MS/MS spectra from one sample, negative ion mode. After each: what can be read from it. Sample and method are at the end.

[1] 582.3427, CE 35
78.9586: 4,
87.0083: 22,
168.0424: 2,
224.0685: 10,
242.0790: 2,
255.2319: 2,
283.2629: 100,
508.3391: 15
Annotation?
Probably PC 18:0, C26H52NO8P, as [M+HCOO]-. The spectrum may be mixed. It comes off at 5.0 min.
Peaks:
  78.9586: O3P-
  87.0083: C3H3O3-
  224.0685: C7H15NO5P-
  283.2629: C18H35O2-
  508.3391: C25H51NO7P- (C2H2O3 lost)

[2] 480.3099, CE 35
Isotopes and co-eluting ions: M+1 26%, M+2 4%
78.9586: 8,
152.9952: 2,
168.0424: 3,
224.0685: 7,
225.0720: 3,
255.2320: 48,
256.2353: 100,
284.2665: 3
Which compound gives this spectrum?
The ion is C23H47NO7P-. Some main peaks are unassigned, so the spectrum may be mixed. It comes off at 5.0 min.

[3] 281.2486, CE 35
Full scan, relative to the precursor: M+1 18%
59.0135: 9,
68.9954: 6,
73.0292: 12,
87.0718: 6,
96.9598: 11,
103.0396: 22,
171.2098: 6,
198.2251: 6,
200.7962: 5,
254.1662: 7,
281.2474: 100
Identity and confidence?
Ion formula probably C18H33O2-. A better scan would help confirm this. It comes off at 5.0 min.

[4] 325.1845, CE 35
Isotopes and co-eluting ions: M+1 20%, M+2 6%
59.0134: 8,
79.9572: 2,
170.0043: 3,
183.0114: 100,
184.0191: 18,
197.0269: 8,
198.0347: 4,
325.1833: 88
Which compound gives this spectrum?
[M-H]- of C18H30O3S; a weak lead is 4-dodecan-6-ylbenzenesulfonic acid, CCCCCCC(CCCCC)c1ccc(S(=O)(=O)O)cc1 or something close to it. It comes off at 5.0 min.
Peaks:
  59.0134: C2H3O2-
  183.0114: C8H7O3S-
  184.0191: C8H8O3S-•
  197.0269: C9H9O3S-
  325.1833: C18H29O3S- precursor
Structure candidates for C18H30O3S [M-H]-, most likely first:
  4-dodecan-3-ylbenzenesulfonic acid, CCCCCCCCCC(CC)c1ccc(S(=O)(=O)O)cc1: 30%
  4-dodecan-2-ylbenzenesulfonic acid, CCCCCCCCCCC(C)c1ccc(S(=O)(=O)O)cc1: 9%
  4-dodecan-6-ylbenzenesulfonic acid, CCCCCCC(CCCCC)c1ccc(S(=O)(=O)O)cc1: 3%
  4-(4,6,8-trimethylnonan-3-yl)benzenesulfonic acid, CCC(c1ccc(S(=O)(=O)O)cc1)C(C)CC(C)CC(C)C: 3%
  other: 55%

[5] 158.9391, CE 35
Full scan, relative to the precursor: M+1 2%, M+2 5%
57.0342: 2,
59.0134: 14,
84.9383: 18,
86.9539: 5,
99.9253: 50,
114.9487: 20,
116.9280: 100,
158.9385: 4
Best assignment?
Likely inorganic or metal-containing ion. It comes off at 5.0 min.

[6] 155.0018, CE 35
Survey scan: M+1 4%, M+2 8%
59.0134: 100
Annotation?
Ion formula probably C3H7O5S-. It comes off at 5.0 min.
Peaks:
  59.0134: C2H3O2- (CH4O3S lost)

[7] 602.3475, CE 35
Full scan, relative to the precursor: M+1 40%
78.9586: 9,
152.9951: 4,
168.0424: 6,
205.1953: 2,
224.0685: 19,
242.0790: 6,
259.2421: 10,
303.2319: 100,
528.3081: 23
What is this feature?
Probably LPC 20:4, C28H50NO7P, as [M+CH3COO]-. It comes off at 5.0 min.
Peaks:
  78.9586: O3P-
  168.0424: C4H11NO4P-
  224.0685: C7H15NO5P-
  242.0790: C7H17NO6P-
  259.2421: C19H31-
  303.2319: C20H31O2-
  528.3081: C27H47NO7P- (C3H6O2 lost)

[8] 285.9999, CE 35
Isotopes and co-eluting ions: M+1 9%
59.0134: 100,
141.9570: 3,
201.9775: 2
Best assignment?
By mass alone: 59.0134 C2H3O2-. Formula candidates: C6H10ClN3O6P- (score 0.09, explains 64%). It comes off at 5.0 min.

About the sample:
Organism: Homo sapiens
Acquired on: Thermo Orbitrap Fusion Lumos Tribrid
Preparation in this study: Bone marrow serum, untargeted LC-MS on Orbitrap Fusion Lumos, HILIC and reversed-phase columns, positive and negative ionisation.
Method: HILIC negative
Treatment: CD19 CAR T cell therapy
Time: day 28 after CAR T infusion
Material: bone marrow serum
Clinical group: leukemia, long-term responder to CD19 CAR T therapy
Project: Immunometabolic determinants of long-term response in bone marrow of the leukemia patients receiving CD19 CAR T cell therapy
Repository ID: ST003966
